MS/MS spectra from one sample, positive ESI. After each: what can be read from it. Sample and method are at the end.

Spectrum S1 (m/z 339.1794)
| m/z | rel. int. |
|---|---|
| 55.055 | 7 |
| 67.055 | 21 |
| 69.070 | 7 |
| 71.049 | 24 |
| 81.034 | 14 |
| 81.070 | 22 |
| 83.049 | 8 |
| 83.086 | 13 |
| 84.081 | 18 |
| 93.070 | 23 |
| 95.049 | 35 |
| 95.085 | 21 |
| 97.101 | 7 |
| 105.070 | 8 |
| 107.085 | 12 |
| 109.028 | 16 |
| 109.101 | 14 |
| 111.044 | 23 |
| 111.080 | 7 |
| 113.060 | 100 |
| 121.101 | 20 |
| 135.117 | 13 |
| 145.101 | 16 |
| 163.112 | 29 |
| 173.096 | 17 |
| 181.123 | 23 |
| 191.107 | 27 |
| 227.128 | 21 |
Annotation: Small ions: 163.112 C11H15O+, 145.101 C11H13+, 135.117 C10H15+, 121.101 C9H13+, 113.060 C6H9O2+, 111.080 C7H11O+, 111.044 C6H7O2+, 109.101 C8H13+, 109.028 C6H5O2+, 107.085 C8H11+, 105.070 C8H9+, 97.101 C7H13+, 95.085 C7H11+, 95.049 C6H7O+, 93.070 C7H9+, 84.081 C5H10N+, 83.086 C6H11+, 83.049 C5H7O+, 81.070 C6H9+, 81.034 C5H5O+, 71.049 C4H7O+, 69.070 C5H9+, 67.055 C5H7+, 55.055 C4H7+. Often a marker: 84.081 (lysine or pipecolate immonium); isomers are possible. No confident formula. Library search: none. Retention 3.9 min.

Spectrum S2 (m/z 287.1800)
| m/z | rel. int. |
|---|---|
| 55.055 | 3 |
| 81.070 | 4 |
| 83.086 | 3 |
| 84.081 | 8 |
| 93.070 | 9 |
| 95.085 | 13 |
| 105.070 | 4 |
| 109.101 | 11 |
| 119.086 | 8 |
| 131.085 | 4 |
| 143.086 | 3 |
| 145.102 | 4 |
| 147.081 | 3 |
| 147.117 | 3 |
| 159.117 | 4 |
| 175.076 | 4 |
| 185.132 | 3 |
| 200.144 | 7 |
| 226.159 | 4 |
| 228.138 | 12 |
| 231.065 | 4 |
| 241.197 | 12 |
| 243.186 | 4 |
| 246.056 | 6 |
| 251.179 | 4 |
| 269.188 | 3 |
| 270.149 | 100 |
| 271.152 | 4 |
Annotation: Small ions: 109.101 C8H13+, 95.085 C7H11+, 93.070 C7H9+, 84.081 C5H10N+. No confident formula. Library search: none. Retention 3.9 min.

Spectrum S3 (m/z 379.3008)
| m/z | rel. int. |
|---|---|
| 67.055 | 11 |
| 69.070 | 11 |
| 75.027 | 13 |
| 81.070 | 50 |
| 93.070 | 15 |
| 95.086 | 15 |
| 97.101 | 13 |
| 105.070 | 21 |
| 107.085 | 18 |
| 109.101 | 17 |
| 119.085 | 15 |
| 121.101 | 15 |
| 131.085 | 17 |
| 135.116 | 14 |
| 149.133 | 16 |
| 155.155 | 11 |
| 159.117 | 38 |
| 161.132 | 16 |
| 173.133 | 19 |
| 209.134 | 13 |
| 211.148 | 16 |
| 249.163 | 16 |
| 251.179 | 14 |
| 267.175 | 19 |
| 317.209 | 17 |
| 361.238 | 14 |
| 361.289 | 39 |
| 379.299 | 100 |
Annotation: Tentative composition C27H39O+. May be an in-source fragment. Estimated probability 0.63. Retention 5.4 min.
Peak formulas, by exact mass: 67.055 C5H7+; 69.070 C5H9+; 81.070 C6H9+; 93.070 C7H9+; 95.086 C7H11+; 97.101 C7H13+; 105.070 C8H9+; 107.085 C8H11+; 109.101 C8H13+; 119.085 C9H11+; 121.101 C9H13+; 131.085 C10H11+; 149.133 C11H17+; 159.117 C12H15+; 161.132 C12H17+; 173.133 C13H17+; 211.148 C16H19+; 251.179 C19H23+; 267.175 C19H23O+; 361.289 C27H37+ (loss of H2O); 379.299 C27H39O+ (precursor)

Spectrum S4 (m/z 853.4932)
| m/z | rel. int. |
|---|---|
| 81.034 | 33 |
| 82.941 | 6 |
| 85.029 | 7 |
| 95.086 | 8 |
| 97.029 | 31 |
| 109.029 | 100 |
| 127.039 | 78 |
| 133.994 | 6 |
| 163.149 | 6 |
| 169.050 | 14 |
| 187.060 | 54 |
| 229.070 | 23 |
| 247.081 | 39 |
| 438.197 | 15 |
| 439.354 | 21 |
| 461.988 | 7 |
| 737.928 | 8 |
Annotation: C45H73O15+; most likely C45H72O15 as [M+H]+. No structure assigned. Class: Steroids and steroid derivatives. Estimated probability 0.85. Retention 5.5 min.
Peak formulas, by exact mass: 81.034 C5H5O+; 85.029 C4H5O2+; 95.086 C7H11+; 97.029 C5H5O2+; 109.029 C6H5O2+; 127.039 C6H7O3+; 163.149 C12H19+; 169.050 C8H9O4+; 187.060 C8H11O5+; 229.070 C10H13O6+; 247.081 C10H15O7+; 438.197 C33H26O+•

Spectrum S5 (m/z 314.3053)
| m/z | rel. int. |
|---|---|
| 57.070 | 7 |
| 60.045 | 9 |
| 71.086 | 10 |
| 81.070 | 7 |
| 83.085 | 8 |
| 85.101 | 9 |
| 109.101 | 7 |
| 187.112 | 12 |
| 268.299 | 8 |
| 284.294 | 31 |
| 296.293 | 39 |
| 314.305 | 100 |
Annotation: Ion formula C19H40NO2+; adduct and structure open. Estimated probability 1.00. Retention 6.7 min.
Candidates for C19H39NO2 [M+H]+, with the chance of each: 2-amino-1-hydroxynonadecan-3-one, CCCCCCCCCCCCCCCCC(=O)C(N)CO: 20%; something else: 80%
Peak formulas, by exact mass: 57.070 C4H9+; 60.045 C2H6NO+; 71.086 C5H11+; 81.070 C6H9+; 83.085 C6H11+; 85.101 C6H13+; 109.101 C8H13+; 268.299 C18H38N+ (loss of CH2O2); 284.294 C18H38NO+ (loss of CH2O); 314.305 C19H40NO2+ (precursor)

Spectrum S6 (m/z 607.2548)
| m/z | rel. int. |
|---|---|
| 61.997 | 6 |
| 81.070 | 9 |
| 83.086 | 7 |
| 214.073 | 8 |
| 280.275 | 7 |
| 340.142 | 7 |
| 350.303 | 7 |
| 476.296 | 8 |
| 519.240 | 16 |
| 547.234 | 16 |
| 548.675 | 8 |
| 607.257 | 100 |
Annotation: Tentative composition C35H35N4O6+. Estimated probability 0.70. Retention 7.5 min.
Candidates for C35H34N4O6 [M+H]+, with the chance of each: C=CC1=C(C)c2cc3[nH]c(cc4nc(cc5[nH]c(cc1n2)c(C)c5CCC(=O)O)C(C)=C4C=CC(=O)O)c(CCC(=O)O)c3C: 10%; something else: 90%
Peak formulas, by exact mass: 81.070 C6H9+; 83.086 C6H11+; 214.073 C12H10N2O2+•; 340.142 C19H20N2O4+•; 519.240 C32H31N4O3+ (loss of C3H4O3); 547.234 C33H31N4O4+ (loss of C2H4O2); 607.257 C35H35N4O6+ (precursor)

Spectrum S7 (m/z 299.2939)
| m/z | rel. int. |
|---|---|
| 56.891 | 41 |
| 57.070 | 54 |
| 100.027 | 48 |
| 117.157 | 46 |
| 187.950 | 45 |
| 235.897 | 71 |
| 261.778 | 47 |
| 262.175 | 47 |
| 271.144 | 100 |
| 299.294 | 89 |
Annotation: Tentative composition C19H39O2+. Retention 9.6 min.

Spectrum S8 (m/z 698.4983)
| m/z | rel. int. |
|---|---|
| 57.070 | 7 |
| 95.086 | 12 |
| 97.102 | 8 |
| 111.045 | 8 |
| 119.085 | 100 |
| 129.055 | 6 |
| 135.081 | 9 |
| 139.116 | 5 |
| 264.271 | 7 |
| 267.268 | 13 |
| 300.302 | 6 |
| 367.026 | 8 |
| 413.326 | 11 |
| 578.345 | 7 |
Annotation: [M+NH4]+ of C42H64O7; a weak lead is CCCCCCCCCCCCCCCCCC(=O)OCC(O)C1OC(c2ccc(C)c(C)c2)OC2COC(c3ccc(C)c(C)c3)OC21 or something close to it. Estimated probability 0.53. Retention 9.8 min.
Candidates for C42H64O7 [M+NH4]+, with the chance of each: CCCCCCCCCCCCCCCCCC(=O)OCC(O)C1OC(c2ccc(C)c(C)c2)OC2COC(c3ccc(C)c(C)c3)OC21: 53%; something else: 47%
Peak formulas, by exact mass: 57.070 C4H9+; 95.086 C7H11+; 97.102 C7H13+; 111.045 C6H7O2+; 119.085 C9H11+; 129.055 C6H9O3+; 135.081 C9H11O+; 267.268 C18H35O+; 413.326 C24H45O5+

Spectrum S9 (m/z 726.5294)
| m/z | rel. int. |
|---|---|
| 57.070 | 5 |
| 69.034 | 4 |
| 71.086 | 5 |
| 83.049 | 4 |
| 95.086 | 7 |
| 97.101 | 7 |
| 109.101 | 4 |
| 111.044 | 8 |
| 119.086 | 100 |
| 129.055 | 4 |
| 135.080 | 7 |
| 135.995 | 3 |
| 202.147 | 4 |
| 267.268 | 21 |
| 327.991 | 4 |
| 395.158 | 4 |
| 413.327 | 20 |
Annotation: Small ions: 135.080 C9H11O+, 119.086 C9H11+, 111.044 C6H7O2+, 97.101 C7H13+, 95.086 C7H11+, 71.086 C5H11+, 57.070 C4H9+. Tentative formulas, best first: C37H77NO10P+, score 0.16. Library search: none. Retention 9.8 min.

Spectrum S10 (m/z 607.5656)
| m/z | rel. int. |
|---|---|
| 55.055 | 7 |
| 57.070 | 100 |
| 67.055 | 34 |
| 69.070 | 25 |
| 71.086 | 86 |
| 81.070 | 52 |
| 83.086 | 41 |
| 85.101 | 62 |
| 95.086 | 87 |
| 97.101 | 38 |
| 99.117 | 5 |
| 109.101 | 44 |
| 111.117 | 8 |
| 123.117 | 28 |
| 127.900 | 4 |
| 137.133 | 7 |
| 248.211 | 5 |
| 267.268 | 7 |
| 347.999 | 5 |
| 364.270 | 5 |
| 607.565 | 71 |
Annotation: C39H75O4+; most likely C39H76O5 as [M+H-H2O]+. No structure assigned. Class: Glycerolipids. Estimated probability 0.88. Retention 10.2 min.
Peak formulas, by exact mass: 55.055 C4H7+; 57.070 C4H9+; 67.055 C5H7+; 69.070 C5H9+; 71.086 C5H11+; 81.070 C6H9+; 83.086 C6H11+; 85.101 C6H13+; 95.086 C7H11+; 97.101 C7H13+; 99.117 C7H15+; 109.101 C8H13+; 111.117 C8H15+; 123.117 C9H15+; 137.133 C10H17+; 267.268 C18H35O+; 607.565 C39H75O4+ (precursor)

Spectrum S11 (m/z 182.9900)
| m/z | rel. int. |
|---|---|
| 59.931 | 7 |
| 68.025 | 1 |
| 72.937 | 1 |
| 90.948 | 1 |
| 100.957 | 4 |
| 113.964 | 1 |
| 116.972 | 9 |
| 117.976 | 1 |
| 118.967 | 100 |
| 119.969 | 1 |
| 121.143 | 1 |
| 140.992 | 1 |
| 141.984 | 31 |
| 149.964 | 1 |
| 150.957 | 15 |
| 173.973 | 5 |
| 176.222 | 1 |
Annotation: Reads as inorganic or metal-containing ion. Estimated probability 0.80. Retention 10.5 min.

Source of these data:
Organism: Mus musculus
MS platform: Q Exactive
Preparation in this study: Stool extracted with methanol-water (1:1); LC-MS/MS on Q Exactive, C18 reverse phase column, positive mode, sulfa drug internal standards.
Time: post stress
Material: stool
Treatment: BBS (control)
Method: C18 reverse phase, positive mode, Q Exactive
Latitude and longitude as deposited: 42.06 N, 87.67 W
Sleep: ad libitum
Extract: methanol-water (1:1)
Strain: C57BL/6N
Project: ONR Primary - Stool
